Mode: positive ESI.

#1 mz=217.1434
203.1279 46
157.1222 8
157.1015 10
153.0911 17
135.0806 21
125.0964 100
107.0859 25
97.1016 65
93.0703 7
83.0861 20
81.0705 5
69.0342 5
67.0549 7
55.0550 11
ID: [M+H]+ of C11H20O4, probably Dimethyl azelate, COC(=O)CCCCCCCC(=O)OC. Confidence 0.70. Elutes at 8.9 min.
Possible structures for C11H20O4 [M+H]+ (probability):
- Dimethyl azelate, COC(=O)CCCCCCCC(=O)OC: 70%
- 10-Methoxy-10-oxodecanoic acid, COC(=O)CCCCCCCCC(=O)O: 4%
- not listed: 26%
Peaks:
- 55.0550: C4H7+
- 67.0549: C5H7+
- 69.0342: C4H5O+
- 81.0705: C6H9+
- 83.0861: C6H11+
- 93.0703: C7H9+
- 97.1016: C7H13+
- 107.0859: C8H11+
- 125.0964: C8H13O+ loss of C3H8O3
- 135.0806: C9H11O+ loss of C2H10O3
- 153.0911: C9H13O2+ loss of C2H8O2
- 157.1222: C9H17O2+ (*CCCCCCCC(=O)OC)
- 203.1279: C10H19O4+ loss of CH2

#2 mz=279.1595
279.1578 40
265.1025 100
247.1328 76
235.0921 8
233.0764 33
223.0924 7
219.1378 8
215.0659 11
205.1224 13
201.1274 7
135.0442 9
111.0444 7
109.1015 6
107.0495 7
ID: Best ion formula, uncertain: C16H23O4+. Some main peaks are unassigned, so the spectrum may be mixed. Elutes at 8.9 min.

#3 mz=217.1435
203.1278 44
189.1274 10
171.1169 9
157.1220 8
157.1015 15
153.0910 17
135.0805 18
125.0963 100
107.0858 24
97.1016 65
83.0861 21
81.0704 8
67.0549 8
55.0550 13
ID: [M+H]+ of C11H20O4; a weak lead is 10-Methoxy-10-oxodecanoic acid, COC(=O)CCCCCCCCC(=O)O or something close to it. Confidence 0.55. Elutes at 9.0 min.
Possible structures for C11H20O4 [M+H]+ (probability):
- Dimethyl azelate, COC(=O)CCCCCCCC(=O)OC: 16%
- azelaic acid monoethyl ester, CCOC(=O)CCCCCCCC(=O)O: 7%
- 10-Methoxy-10-oxodecanoic acid, COC(=O)CCCCCCCCC(=O)O: 6%
- not listed: 71%
Peaks:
- 55.0550: C4H7+
- 67.0549: C5H7+
- 81.0704: C6H9+
- 83.0861: C6H11+
- 97.1016: C7H13+
- 107.0858: C8H11+
- 125.0963: C8H13O+ loss of C3H8O3
- 135.0805: C9H11O+ loss of C2H10O3
- 153.0910: C9H13O2+ loss of C2H8O2
- 157.1220: C9H17O2+ loss of C2H4O2
- 203.1278: C10H19O4+ loss of CH2

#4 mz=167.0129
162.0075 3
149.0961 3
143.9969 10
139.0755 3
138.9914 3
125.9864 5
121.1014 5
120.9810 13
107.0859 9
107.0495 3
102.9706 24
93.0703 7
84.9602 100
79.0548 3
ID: Likely inorganic or metal-containing ion. Confidence 0.80. Elutes at 9.1 min.

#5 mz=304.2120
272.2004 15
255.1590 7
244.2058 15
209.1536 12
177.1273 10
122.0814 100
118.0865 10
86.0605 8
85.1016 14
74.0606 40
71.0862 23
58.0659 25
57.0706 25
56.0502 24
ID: Best ion formula, uncertain: C15H30NO5+. Confidence 0.77. Elutes at 9.1 min.
Peaks:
- 57.0706: C4H9+
- 71.0862: C5H11+
- 85.1016: C6H13+
- 177.1273: C12H17O+
- 209.1536: C13H21O2+ loss of C2H9NO3
- 255.1590: C14H23O4+ loss of CH7NO

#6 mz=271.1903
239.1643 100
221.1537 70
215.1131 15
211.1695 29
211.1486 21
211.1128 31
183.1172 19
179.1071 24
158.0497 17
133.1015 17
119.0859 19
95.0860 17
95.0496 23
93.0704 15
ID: C15H27O4+; most likely C15H26O4 as [M+H]+. No structure assigned. Confidence 0.87. Elutes at 9.1 min.
Peaks:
- 93.0704: C7H9+
- 95.0496: C6H7O+
- 95.0860: C7H11+
- 119.0859: C9H11+
- 133.1015: C10H13+
- 183.1172: C14H15+ loss of CH12O4
- 211.1695: C13H23O2+ loss of C2H4O2
- 221.1537: C14H21O2+ loss of CH6O2
- 239.1643: C14H23O3+ loss of CH4O

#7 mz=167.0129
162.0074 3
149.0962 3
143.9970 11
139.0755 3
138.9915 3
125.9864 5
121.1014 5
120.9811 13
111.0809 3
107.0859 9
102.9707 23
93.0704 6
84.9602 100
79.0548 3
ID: Likely inorganic or metal-containing ion. Confidence 0.80. Elutes at 9.2 min.

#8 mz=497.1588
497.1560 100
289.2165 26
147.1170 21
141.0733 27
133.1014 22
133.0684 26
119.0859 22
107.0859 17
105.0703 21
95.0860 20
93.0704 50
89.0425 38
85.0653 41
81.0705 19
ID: By mass alone: 147.1170 C11H15+, 133.1014 C10H13+, 119.0859 C9H11+, 107.0859 C8H11+, 105.0703 C8H9+, 95.0860 C7H11+, 93.0704 C7H9+, 85.0653 C5H9O+, 81.0705 C6H9+. Tentative formulas, best first: C22H29N2O9S+ (score 0.39, explains 93%). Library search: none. Elutes at 9.3 min.

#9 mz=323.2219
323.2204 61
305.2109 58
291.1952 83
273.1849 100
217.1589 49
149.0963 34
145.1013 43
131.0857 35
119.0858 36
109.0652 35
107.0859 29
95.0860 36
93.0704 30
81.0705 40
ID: By mass alone: 149.0963 C10H13O+, 145.1013 C11H13+, 131.0857 C10H11+, 119.0858 C9H11+, 109.0652 C7H9O+, 107.0859 C8H11+, 95.0860 C7H11+, 93.0704 C7H9+, 81.0705 C6H9+. No formula scored well. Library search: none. Elutes at 9.3 min.

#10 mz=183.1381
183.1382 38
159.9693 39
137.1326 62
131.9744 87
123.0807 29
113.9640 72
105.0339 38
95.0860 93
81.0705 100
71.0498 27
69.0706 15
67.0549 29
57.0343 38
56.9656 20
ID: C11H19O2+; most likely C11H18O2 as [M+H]+. No structure assigned. Confidence 0.72. Elutes at 9.3 min.
Peaks:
- 57.0343: C3H5O+
- 67.0549: C5H7+
- 69.0706: C5H9+
- 71.0498: C4H7O+
- 81.0705: C6H9+
- 95.0860: C7H11+ loss of C4H8O2
- 123.0807: C8H11O+ loss of C3H8O
- 137.1326: C10H17+ loss of CH2O2
- 183.1382: precursor

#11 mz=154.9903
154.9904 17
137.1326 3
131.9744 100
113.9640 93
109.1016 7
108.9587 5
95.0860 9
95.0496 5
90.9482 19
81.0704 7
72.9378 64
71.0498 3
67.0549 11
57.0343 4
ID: Likely inorganic or metal-containing ion. Confidence 0.80. Elutes at 9.3 min.

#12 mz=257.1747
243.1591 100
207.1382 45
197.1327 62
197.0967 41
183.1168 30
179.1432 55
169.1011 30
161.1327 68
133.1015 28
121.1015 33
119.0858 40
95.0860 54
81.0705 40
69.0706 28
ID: Likely the lipid FA 13:2;O2 methyl ester (C14H24O4, [M+H]+). Confidence 0.74. Elutes at 9.4 min.
Peaks:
- 69.0706: C5H9+
- 81.0705: C6H9+
- 95.0860: C7H11+
- 119.0858: C9H11+
- 121.1015: C9H13+
- 133.1015: C10H13+
- 161.1327: C12H17+ loss of C2H8O4
- 169.1011: C13H13+ loss of CH12O4
- 179.1432: C12H19O+ loss of C2H6O3
- 207.1382: C13H19O2+ loss of CH6O2
- 243.1591: C13H23O4+ loss of CH2

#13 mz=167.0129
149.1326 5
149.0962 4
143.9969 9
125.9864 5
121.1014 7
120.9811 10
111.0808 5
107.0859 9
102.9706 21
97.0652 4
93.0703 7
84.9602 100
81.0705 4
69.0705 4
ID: Likely inorganic or metal-containing ion. This scan alone may not settle the call. Confidence 0.78. Elutes at 9.5 min.

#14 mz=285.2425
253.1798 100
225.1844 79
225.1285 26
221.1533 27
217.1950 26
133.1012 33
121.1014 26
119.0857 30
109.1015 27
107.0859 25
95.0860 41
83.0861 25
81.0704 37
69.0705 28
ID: Best ion formula, uncertain: C17H33O3+. Confidence 0.84. Elutes at 9.5 min.
Peaks:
- 69.0705: C5H9+
- 81.0704: C6H9+
- 83.0861: C6H11+
- 95.0860: C7H11+
- 107.0859: C8H11+
- 109.1015: C8H13+
- 119.0857: C9H11+
- 121.1014: C9H13+
- 133.1012: C10H13+
- 217.1950: C16H25+ loss of CH8O3

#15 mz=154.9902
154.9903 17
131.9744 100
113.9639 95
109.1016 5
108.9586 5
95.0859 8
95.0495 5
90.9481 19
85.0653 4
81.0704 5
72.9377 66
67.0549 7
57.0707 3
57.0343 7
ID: Likely inorganic or metal-containing ion. Confidence 0.80. Elutes at 9.5 min.

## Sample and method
Source given for the study: dissolved organic matter
Instrument: Q Exactive Plus
Preparation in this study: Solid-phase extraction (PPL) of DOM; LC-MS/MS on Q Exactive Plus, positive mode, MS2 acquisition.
Material: dissolved organic matter, PPL extract
Study: NIOZ data for DOM interlaboratory study
Tags: NIOZ DOM interlaboratory study data
MassIVE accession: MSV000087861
